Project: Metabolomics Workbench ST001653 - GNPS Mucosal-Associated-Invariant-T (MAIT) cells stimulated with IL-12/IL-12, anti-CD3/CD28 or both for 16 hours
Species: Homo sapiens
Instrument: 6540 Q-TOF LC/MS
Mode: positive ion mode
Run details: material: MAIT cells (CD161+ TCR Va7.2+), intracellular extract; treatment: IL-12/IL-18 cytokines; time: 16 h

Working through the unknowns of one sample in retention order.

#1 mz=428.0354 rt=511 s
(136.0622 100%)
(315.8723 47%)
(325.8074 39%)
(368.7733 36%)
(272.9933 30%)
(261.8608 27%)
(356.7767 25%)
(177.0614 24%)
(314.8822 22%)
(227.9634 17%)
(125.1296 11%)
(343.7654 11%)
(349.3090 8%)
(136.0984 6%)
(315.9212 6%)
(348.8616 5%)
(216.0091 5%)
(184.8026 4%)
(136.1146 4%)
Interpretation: Tentatively Adenosine 3',5'-diphosphate, Nc1ncnc2c1ncn2C1OC(COP(=O)(O)O)C(OP(=O)(O)O)C1O or a related isomer (C10H15N5O10P2, [M+H]+). Much of the strong signal is not assigned to this ion.

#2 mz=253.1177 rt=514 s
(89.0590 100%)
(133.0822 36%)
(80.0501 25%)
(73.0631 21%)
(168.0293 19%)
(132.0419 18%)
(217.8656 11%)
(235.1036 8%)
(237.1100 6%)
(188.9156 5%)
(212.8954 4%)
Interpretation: Best ion formula, uncertain: C12H17N2O4+. Estimated probability 0.69.
Peak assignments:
- 168.0293 C7H6NO4+ loss of C5H11N
- 89.0590 C4H9O2+ loss of C8H8N2O2
- 80.0501 C5H6N+ loss of C7H11NO4

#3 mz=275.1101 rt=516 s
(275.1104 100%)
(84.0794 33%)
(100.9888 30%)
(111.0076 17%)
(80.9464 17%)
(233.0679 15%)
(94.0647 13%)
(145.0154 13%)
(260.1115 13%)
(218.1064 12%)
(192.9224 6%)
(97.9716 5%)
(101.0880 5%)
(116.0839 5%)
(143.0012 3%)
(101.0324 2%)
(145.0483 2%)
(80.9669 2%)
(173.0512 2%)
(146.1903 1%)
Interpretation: Not annotated.

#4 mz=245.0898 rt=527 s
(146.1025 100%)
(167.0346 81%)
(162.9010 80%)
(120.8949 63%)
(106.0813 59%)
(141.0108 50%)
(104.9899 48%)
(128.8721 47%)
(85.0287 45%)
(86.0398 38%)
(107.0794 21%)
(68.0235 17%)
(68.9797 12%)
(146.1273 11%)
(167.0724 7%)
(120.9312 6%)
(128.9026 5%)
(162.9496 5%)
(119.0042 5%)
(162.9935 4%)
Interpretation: No annotation.

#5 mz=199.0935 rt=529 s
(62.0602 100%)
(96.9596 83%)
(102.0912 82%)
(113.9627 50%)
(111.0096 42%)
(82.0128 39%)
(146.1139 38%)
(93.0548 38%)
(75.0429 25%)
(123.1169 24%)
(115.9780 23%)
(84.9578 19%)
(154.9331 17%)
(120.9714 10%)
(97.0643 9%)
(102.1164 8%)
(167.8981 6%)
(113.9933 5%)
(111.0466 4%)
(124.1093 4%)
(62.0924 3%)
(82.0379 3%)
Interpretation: No annotation.

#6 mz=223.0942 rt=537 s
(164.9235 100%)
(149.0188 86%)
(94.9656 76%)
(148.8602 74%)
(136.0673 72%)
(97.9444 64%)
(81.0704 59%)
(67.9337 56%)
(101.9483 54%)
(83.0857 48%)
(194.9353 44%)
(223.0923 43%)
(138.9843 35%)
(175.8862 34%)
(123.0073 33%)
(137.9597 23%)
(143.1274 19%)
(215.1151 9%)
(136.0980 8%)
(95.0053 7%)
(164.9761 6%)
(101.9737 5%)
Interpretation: Losses from the precursor: HPO3 to 143.1274.

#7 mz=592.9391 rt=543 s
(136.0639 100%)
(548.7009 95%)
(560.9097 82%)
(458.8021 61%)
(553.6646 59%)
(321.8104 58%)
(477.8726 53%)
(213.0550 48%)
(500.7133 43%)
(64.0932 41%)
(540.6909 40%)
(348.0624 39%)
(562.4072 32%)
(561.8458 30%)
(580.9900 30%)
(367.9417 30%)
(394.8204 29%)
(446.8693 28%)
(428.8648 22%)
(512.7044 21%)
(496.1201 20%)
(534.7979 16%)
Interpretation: Reads as inorganic or metal-containing ion. Estimated probability 0.65.

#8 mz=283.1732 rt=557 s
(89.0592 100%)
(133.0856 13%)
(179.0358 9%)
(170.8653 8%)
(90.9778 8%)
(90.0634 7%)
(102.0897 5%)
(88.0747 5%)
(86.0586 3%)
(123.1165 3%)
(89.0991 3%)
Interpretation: Tentative formulas, best first: C12H27O7+ (score 0.11, explains 37%).
